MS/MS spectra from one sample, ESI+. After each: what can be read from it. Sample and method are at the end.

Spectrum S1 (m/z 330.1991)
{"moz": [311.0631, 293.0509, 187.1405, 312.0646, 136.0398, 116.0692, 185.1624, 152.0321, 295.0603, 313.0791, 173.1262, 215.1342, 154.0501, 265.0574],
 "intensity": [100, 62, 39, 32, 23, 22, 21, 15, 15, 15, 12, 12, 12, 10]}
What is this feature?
Tentative composition C15H28N3O5+. The call may need more than this one scan. Much of the strong signal is not assigned to this ion. It comes off at 174 s.

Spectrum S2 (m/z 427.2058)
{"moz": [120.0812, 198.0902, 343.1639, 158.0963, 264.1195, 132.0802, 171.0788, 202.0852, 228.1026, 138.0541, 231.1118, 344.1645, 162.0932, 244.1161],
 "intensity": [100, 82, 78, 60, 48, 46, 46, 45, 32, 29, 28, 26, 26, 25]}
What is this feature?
Fragments with one fitting formula: 158.0963 C11H12N+, 132.0802 C9H10N+, 120.0812 C8H10N+. Often a marker: 120.0812 (phenylalanine immonium); isomers are possible. Formula candidates: C21H35N2O3S2+, score 0.13. It comes off at 172 s.

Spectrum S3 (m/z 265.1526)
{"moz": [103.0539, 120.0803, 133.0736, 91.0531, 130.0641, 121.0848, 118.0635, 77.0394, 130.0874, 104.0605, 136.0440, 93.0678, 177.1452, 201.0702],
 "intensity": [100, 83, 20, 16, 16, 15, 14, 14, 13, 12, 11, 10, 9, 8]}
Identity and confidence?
Ion C14H21N2O3+, likely [M+H]+ of C14H20N2O3; structure open. Class: Carboxylic acids and derivatives. It comes off at 169 s.
Peak formulas, by exact mass: 77.0394 = C6H5+; 91.0531 = C7H7+; 103.0539 = C8H7+; 104.0605 = C8H8+•; 118.0635 = C8H8N+; 120.0803 = C8H10N+; 130.0641 = C9H8N+

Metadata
MS platform: Orbitrap Fusion
Study design: Fecal samples from patients with ulcerative colitis of varying endoscopic severity were profiled by metabolomics and TMT metaproteomics. The design compares severity groups (UC 1 to 5) based on clinical endoscopic scores.
Sample metadata: run type: blank
Dataset: UC Severity Multiomics MSV000082094
Repository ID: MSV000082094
